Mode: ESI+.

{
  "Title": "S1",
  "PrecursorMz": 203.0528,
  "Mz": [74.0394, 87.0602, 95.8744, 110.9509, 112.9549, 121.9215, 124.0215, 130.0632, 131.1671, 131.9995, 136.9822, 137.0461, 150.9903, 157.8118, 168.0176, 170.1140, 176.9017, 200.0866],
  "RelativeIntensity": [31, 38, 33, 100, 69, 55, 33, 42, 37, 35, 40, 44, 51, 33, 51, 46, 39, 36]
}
Losses from the precursor: H2O + NH3 to 168.0176. No formula scored well. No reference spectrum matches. It comes off at 92 s. CE 15.

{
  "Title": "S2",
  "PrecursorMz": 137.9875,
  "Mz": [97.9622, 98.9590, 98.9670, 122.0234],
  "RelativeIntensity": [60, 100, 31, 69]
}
Reads as inorganic or metal-containing ion. This scan alone may not settle the call. Estimated probability 0.78. It comes off at 94 s. CE 15.

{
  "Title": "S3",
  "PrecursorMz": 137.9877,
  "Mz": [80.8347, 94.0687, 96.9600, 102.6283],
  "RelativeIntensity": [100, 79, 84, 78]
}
Reads as inorganic or metal-containing ion. This scan alone may not settle the call. Estimated probability 0.78. It comes off at 102 s. CE 15.

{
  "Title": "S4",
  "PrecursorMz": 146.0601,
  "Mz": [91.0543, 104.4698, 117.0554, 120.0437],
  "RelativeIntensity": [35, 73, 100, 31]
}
Ion formula probably C9H8NO+. Some main peaks are unassigned, so the spectrum may be mixed. It comes off at 103 s. CE 15.

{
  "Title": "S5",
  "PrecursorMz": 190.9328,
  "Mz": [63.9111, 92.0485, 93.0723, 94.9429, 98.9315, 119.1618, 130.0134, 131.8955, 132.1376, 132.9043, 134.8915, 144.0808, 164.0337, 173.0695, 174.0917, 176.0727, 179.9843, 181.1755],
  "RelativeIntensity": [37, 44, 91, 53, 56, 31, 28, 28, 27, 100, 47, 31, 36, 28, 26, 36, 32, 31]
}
No formula scored well. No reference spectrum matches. It comes off at 104 s. CE 15.

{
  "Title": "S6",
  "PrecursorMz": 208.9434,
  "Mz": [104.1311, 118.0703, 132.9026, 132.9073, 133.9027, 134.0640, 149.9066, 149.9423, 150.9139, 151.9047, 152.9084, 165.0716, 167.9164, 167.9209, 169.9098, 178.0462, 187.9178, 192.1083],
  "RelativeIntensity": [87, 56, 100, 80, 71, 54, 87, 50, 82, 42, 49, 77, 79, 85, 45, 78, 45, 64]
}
Reads as inorganic or metal-containing ion. This scan alone may not settle the call. Estimated probability 0.78. The spectrum may be mixed. It comes off at 107 s. CE 15.

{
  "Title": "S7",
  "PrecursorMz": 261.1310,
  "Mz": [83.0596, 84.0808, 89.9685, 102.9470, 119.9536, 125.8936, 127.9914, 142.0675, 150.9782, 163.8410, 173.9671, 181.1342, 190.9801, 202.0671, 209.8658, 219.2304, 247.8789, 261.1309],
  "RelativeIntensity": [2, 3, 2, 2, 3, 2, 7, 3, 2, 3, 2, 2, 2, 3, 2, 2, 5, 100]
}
No formula scored well. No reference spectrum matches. It comes off at 112 s. CE 15.

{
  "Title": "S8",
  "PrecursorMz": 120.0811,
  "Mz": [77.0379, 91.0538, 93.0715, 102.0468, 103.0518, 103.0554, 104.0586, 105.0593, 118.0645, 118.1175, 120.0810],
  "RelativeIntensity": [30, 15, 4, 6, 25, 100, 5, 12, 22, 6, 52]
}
The ion is C8H10N+. This scan alone may not settle the call. Estimated probability 0.94. It comes off at 113 s. CE 15.
Annotated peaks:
120.0810 = C8H10N+ (precursor)
103.0554 = C8H7+ loss of NH3
91.0538 = C7H7+ loss of CH3N
77.0379 = C6H5+ loss of C2H5N

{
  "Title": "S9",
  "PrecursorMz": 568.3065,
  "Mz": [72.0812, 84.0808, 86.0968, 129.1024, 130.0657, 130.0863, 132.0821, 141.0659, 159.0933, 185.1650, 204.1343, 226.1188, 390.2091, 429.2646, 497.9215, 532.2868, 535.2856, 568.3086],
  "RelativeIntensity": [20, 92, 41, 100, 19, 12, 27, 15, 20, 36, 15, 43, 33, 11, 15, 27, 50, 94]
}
Reads as multiply charged ion. Another ion of the same compound would help confirm this. Estimated probability 0.90. The spectrum may be mixed. It comes off at 117 s. CE 15.

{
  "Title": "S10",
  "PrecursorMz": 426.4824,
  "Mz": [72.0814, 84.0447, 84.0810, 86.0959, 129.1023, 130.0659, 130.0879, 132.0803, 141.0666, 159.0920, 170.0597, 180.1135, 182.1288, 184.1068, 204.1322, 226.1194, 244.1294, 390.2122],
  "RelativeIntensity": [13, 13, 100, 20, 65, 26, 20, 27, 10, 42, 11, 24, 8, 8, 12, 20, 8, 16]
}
No formula scored well. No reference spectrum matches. The spectrum may be mixed. It comes off at 118 s. CE 15.

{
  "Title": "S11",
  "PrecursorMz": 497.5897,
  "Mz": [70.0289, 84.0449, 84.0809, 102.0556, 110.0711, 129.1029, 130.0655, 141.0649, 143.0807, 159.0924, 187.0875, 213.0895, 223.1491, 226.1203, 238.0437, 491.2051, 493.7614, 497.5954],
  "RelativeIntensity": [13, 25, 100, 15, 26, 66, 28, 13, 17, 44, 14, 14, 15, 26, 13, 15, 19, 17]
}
No formula scored well. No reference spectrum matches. The spectrum may be mixed. It comes off at 119 s. CE 15.

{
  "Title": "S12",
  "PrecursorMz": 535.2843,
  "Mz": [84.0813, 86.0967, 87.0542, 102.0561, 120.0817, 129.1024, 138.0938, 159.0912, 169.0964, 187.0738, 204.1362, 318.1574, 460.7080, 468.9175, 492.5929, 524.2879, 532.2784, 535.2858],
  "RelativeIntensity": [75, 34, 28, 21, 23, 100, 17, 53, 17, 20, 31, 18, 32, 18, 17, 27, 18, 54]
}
No formula scored well. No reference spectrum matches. The spectrum may be mixed. It comes off at 120 s. CE 15.

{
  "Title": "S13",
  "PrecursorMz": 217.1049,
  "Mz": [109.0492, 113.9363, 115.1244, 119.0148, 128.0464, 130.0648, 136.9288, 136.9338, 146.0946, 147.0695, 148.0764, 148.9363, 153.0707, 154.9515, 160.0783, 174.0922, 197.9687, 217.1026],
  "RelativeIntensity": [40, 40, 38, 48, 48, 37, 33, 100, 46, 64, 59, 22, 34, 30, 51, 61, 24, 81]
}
No formula scored well. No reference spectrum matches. It comes off at 122 s. CE 15.

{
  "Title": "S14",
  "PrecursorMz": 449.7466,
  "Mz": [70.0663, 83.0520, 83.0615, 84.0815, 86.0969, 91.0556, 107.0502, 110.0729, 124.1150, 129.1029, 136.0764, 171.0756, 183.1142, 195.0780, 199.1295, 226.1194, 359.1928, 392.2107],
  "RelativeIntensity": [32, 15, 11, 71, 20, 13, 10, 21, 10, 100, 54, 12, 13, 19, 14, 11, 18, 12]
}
No formula scored well. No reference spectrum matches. The spectrum may be mixed. It comes off at 123 s. CE 15.

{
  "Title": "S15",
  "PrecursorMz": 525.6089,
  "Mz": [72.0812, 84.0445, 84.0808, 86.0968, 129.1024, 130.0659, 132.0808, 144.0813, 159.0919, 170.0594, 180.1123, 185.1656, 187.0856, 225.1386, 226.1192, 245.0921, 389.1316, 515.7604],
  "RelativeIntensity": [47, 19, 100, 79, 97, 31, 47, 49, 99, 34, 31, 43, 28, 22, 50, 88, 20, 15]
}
No formula scored well. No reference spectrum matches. The spectrum may be mixed. It comes off at 130 s. CE 15.

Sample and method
Mass spectrometer: Waters SYNAPT G2-S
